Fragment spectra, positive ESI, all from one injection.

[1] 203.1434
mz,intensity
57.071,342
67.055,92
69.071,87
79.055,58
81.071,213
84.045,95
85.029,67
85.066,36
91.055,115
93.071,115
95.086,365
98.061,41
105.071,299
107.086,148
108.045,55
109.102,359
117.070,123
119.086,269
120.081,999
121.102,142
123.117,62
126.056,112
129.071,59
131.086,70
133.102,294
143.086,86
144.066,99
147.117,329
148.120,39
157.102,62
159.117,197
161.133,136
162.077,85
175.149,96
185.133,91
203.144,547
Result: Neutral losses: C2H2O to 161.133. By mass alone: 161.133 C12H17+, 159.117 C12H15+, 157.102 C12H13+, 147.117 C11H15+, 143.086 C11H11+, 133.102 C10H13+, 131.086 C10H11+, 129.071 C10H9+, 123.117 C9H15+, 121.102 C9H13+, 119.086 C9H11+, 117.070 C9H9+, 109.102 C8H13+, 107.086 C8H11+, 105.071 C8H9+, 95.086 C7H11+, 93.071 C7H9+, 91.055 C7H7+, 81.071 C6H9+, 79.055 C6H7+. It comes off at 703 s.

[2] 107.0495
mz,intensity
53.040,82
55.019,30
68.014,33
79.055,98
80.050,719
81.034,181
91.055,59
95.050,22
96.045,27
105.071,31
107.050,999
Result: Ion formula C7H7O+; adduct and structure open. It comes off at 706 s.

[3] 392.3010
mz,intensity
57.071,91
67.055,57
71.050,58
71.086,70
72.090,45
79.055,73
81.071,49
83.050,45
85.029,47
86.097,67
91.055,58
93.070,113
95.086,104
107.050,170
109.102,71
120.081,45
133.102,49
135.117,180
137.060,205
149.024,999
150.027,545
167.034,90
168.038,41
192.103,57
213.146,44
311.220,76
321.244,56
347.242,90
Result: By mass alone: 149.024 C8H5O3+, 135.117 C10H15+, 109.102 C8H13+, 107.050 C7H7O+, 95.086 C7H11+, 93.070 C7H9+, 91.055 C7H7+, 86.097 C5H12N+, 79.055 C6H7+. Commonly read as 149.024 (phthalate), though other structures fit. It comes off at 709 s.

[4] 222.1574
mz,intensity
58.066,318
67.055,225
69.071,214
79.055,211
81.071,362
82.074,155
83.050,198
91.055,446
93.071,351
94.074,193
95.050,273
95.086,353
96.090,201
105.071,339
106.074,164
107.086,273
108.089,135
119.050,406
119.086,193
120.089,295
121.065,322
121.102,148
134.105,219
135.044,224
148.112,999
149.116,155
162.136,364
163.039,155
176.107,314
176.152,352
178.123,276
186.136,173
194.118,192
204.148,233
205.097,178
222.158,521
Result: Ion formula C14H21O2+; adduct and structure open. What was isolated is the M+1 isotope of that ion. It comes off at 710 s.

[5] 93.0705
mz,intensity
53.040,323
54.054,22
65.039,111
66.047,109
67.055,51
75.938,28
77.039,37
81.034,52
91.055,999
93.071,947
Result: Ion formula C7H9+; adduct and structure open. It comes off at 715 s.

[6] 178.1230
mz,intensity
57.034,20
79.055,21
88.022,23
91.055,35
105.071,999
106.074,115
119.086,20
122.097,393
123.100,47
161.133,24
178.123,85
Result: Likely N-Phenethylpropionamide, CCC(=O)NCCc1ccccc1 (C11H15NO, [M+H]+). Class: Benzene and substituted derivatives. (p = 0.75). It comes off at 716 s.
Assigned peaks: 105.071 C8H9+ (piece *CCc1ccccc1); 122.097 C8H12N+ (piece *NCCc1ccccc1); 178.123 precursor
Ranked candidates for C11H15NO [M+H]+: 0.75 N-Phenethylpropionamide, CCC(=O)NCCc1ccccc1; 0.25 none of these

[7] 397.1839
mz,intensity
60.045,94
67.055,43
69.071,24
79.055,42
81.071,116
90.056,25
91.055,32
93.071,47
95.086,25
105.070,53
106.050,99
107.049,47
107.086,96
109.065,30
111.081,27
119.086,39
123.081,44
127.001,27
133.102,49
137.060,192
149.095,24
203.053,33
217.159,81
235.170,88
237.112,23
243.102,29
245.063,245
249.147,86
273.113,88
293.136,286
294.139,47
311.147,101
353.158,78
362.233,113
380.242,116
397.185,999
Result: C18H30NaO8+; most likely C18H30O8 as [M+Na]+. No structure assigned. (p = 0.93). It comes off at 717 s.
Assigned peaks: 67.055 C5H7+; 69.071 C5H9+; 79.055 C6H7+; 81.071 C6H9+; 91.055 C7H7+; 93.071 C7H9+; 95.086 C7H11+; 105.070 C8H9+; 107.049 C7H7O+; 107.086 C8H11+; 109.065 C7H9O+; 111.081 C7H11O+; 119.086 C9H11+; 123.081 C8H11O+; 127.001 C3H4NaO4+; 133.102 C10H13+; 137.060 C8H9O2+; 149.095 C8H14NaO+; 203.053 C6H12NaO6+ (C12H18O2 lost); 235.170 C15H23O2+ (C3H7NaO6 lost); 243.102 C15H15O3+ (C3H15NaO5 lost); 249.147 C13H22NaO3+ (C5H8O5 lost); 273.113 C16H17O4+ (C2H13NaO4 lost); 353.158 C16H26NaO7+ (C2H4O lost); 397.185 precursor

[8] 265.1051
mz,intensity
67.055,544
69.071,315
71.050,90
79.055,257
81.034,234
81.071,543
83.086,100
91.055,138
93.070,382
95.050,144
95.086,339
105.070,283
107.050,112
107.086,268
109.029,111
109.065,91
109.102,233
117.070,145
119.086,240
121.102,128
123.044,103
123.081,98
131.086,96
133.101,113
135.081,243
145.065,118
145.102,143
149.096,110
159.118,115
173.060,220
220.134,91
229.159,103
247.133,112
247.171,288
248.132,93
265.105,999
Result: C12H18NaO5+; most likely C12H18O5 as [M+Na]+. No structure assigned. (p = 0.74). It comes off at 719 s.
Assigned peaks: 67.055 C5H7+ (C7H11NaO5 lost); 69.071 C5H9+ (C7H9NaO5 lost); 71.050 C4H7O+ (C8H11NaO4 lost); 79.055 C6H7+ (C6H11NaO5 lost); 81.034 C5H5O+ (C7H13NaO4 lost); 81.071 C6H9+ (C6H9NaO5 lost); 83.086 C6H11+ (C6H7NaO5 lost); 91.055 C7H7+ (C5H11NaO5 lost); 93.070 C7H9+ (C5H9NaO5 lost); 95.050 C6H7O+ (C6H11NaO4 lost); 95.086 C7H11+ (C5H7NaO5 lost); 105.070 C8H9+ (C4H9NaO5 lost); 107.050 C7H7O+ (C5H11NaO4 lost); 107.086 C8H11+ (C4H7NaO5 lost); 109.029 C6H5O2+ (C6H13NaO3 lost); 109.065 C7H9O+ (C5H9NaO4 lost); 109.102 C8H13+ (C4H5NaO5 lost); 117.070 C9H9+ (C3H9NaO5 lost); 119.086 C9H11+ (C3H7NaO5 lost); 121.102 C9H13+ (C3H5NaO5 lost); 123.044 C7H7O2+ (C5H11NaO3 lost); 123.081 C8H11O+ (C4H7NaO4 lost); 131.086 C10H11+ (C2H7NaO5 lost); 133.101 C10H13+ (C2H5NaO5 lost); 135.081 C9H11O+ (C3H7NaO4 lost); 145.065 C10H9O+ (C2H9NaO4 lost); 145.102 C11H13+ (CH5NaO5 lost); 149.096 C10H13O+ (C2H5NaO4 lost); 173.060 C11H9O2+ (CH9NaO3 lost); 265.105 precursor

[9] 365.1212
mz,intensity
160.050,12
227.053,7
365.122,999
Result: Ion formula C16H22NaO8+; adduct and structure open. A better scan would help confirm this. (p = 0.93). It comes off at 720 s.
Assigned peaks: 160.050 C8H9NaO2+•; 365.122 precursor

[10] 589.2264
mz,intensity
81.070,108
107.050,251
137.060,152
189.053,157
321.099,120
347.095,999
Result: Tentative composition C28H38NaO12+. It comes off at 721 s.

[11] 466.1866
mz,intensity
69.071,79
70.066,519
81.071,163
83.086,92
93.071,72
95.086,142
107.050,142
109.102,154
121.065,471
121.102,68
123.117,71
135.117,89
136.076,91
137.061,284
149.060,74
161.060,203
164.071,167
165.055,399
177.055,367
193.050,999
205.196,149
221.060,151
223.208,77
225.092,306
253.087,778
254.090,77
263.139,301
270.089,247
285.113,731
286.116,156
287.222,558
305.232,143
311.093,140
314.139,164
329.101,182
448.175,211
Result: C26H28NO7+; most likely C26H27NO7 as [M+H]+. No structure assigned. (p = 0.83). It comes off at 725 s.
Assigned peaks: 69.071 C5H9+; 70.066 C4H8N+; 81.071 C6H9+; 83.086 C6H11+; 93.071 C7H9+; 95.086 C7H11+; 107.050 C7H7O+; 109.102 C8H13+; 121.065 C8H9O+; 121.102 C9H13+; 123.117 C9H15+; 135.117 C10H15+; 136.076 C8H10NO+; 137.061 C8H9O2+; 149.060 C9H9O2+; 161.060 C10H9O2+; 164.071 C9H10NO2+; 165.055 C9H9O3+; 177.055 C10H9O3+; 193.050 C10H9O4+; 221.060 C15H9O2+; 225.092 C15H13O2+; 253.087 C16H13O3+; 270.089 C16H14O4+•; 285.113 C17H17O4+ (C9H11NO3 lost); 311.093 C18H15O5+ (C8H13NO2 lost); 314.139 C15H22O7+•

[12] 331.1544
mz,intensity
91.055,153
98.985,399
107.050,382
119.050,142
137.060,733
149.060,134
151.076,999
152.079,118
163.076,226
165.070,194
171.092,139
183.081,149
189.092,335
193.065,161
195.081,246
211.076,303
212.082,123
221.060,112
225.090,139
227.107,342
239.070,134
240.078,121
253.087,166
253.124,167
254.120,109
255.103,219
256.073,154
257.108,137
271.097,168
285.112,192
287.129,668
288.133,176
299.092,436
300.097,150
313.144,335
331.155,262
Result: C19H23O5+; most likely C19H22O5 as [M+H]+. No structure assigned. (p = 0.79). It comes off at 726 s.
Assigned peaks: 91.055 C7H7+; 107.050 C7H7O+; 119.050 C8H7O+; 137.060 C8H9O2+ (C11H14O3 lost); 149.060 C9H9O2+ (C10H14O3 lost); 151.076 C9H11O2+ (C10H12O3 lost); 163.076 C10H11O2+ (C9H12O3 lost); 165.070 C13H9+ (C6H14O5 lost); 183.081 C13H11O+ (C6H12O4 lost); 189.092 C12H13O2+ (C7H10O3 lost); 195.081 C14H11O+ (C5H12O4 lost); 211.076 C14H11O2+ (C5H12O3 lost); 227.107 C15H15O2+ (C4H8O3 lost); 253.087 C16H13O3+ (C3H10O2 lost); 253.124 C17H17O2+ (C2H6O3 lost); 255.103 C16H15O3+ (C3H8O2 lost); 256.073 C15H12O4+•; 271.097 C16H15O4+ (C3H8O lost); 287.129 C17H19O4+ (C2H4O lost); 331.155 precursor

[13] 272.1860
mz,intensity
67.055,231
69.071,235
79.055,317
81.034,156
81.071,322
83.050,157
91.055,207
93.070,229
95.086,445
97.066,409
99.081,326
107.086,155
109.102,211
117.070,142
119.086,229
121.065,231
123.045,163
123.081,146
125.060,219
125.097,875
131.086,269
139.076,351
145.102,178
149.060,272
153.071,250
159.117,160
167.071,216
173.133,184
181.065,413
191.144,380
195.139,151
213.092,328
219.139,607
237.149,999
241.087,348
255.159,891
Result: C14H26NO4+; most likely C14H22O4 as [M+NH4]+. No structure assigned. (p = 0.97). It comes off at 728 s.
Assigned peaks: 67.055 C5H7+; 69.071 C5H9+; 79.055 C6H7+ (C8H19NO4 lost); 81.034 C5H5O+ (C9H21NO3 lost); 81.071 C6H9+ (C8H17NO4 lost); 83.050 C5H7O+ (C9H19NO3 lost); 91.055 C7H7+ (C7H19NO4 lost); 93.070 C7H9+ (C7H17NO4 lost); 95.086 C7H11+ (C7H15NO4 lost); 97.066 C6H9O+ (C8H17NO3 lost); 99.081 C6H11O+ (C8H15NO3 lost); 107.086 C8H11+ (C6H15NO4 lost); 109.102 C8H13+ (C6H13NO4 lost); 117.070 C9H9+ (C5H17NO4 lost); 119.086 C9H11+ (C5H15NO4 lost); 121.065 C8H9O+ (C6H17NO3 lost); 123.045 C7H7O2+ (C7H19NO2 lost); 123.081 C8H11O+ (C6H15NO3 lost); 125.060 C7H9O2+ (C7H17NO2 lost); 125.097 C8H13O+ (C6H13NO3 lost); 131.086 C10H11+ (C4H15NO4 lost); 139.076 C8H11O2+ (C6H15NO2 lost); 145.102 C11H13+ (C3H13NO4 lost); 149.060 C9H9O2+ (C5H17NO2 lost); 159.117 C12H15+ (C2H11NO4 lost); 173.133 C13H17+ (CH9NO4 lost); 191.144 C13H19O+ (CH7NO3 lost); 195.139 C12H19O2+ (C2H7NO2 lost); 219.139 C14H19O2+ (2 H2O + NH3 lost)

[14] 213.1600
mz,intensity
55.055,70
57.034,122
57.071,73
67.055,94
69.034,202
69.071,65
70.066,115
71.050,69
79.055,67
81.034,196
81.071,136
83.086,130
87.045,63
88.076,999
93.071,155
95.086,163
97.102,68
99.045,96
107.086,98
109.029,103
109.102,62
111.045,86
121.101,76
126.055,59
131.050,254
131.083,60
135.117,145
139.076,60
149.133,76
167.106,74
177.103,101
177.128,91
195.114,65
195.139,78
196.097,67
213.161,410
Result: Tentative composition C11H21N2O2+. (p = 0.58). It comes off at 729 s.
Assigned peaks: 55.055 C4H7+ (C7H14N2O2 lost); 57.034 C3H5O+ (C8H16N2O lost); 57.071 C4H9+ (C7H12N2O2 lost); 67.055 C5H7+ (C6H14N2O2 lost); 69.034 C4H5O+ (C7H16N2O lost); 69.071 C5H9+ (C6H12N2O2 lost); 70.066 C4H8N+ (C7H13NO2 lost); 71.050 C4H7O+ (C7H14N2O lost); 79.055 C6H7+ (C5H14N2O2 lost); 81.034 C5H5O+ (C6H16N2O lost); 81.071 C6H9+ (C5H12N2O2 lost); 83.086 C6H11+ (C5H10N2O2 lost); 87.045 C4H7O2+ (C7H14N2 lost); 88.076 C4H10NO+ (C7H11NO lost); 93.071 C7H9+ (C4H12N2O2 lost); 95.086 C7H11+ (C4H10N2O2 lost); 97.102 C7H13+ (C4H8N2O2 lost); 99.045 C5H7O2+ (C6H14N2 lost); 107.086 C8H11+ (C3H10N2O2 lost); 109.029 C6H5O2+ (C5H16N2 lost); 109.102 C8H13+ (C3H8N2O2 lost); 111.045 C6H7O2+ (C5H14N2 lost); 121.101 C9H13+ (C2H8N2O2 lost); 126.055 C6H8NO2+ (C5H13N lost); 131.083 C5H11N2O2+ (C6H10 lost); 135.117 C10H15+ (CH6N2O2 lost); 139.076 C8H11O2+ (C3H10N2 lost); 213.161 precursor

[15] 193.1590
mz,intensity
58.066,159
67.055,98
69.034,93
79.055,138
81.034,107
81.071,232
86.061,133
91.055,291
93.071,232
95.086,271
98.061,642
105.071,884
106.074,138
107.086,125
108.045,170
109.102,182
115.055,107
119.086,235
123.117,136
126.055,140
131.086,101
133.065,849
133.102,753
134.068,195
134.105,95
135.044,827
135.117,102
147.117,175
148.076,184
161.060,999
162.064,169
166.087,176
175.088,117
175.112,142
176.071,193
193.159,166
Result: Ion formula C13H21O+; adduct and structure open. Much of the strong signal is not assigned to this ion. It comes off at 733 s.

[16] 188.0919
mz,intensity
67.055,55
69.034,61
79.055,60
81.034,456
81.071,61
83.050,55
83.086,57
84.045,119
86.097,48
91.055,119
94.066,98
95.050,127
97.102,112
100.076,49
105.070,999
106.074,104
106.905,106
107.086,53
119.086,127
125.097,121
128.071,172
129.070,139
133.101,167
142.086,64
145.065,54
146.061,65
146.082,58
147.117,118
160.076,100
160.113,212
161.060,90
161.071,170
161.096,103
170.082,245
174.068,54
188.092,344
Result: Ion formula C8H14NO4+; adduct and structure open. It comes off at 734 s.

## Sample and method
Source: Cyrtopodium glutiniferum
Mass spectrometer: Q Exactive Plus
Preparation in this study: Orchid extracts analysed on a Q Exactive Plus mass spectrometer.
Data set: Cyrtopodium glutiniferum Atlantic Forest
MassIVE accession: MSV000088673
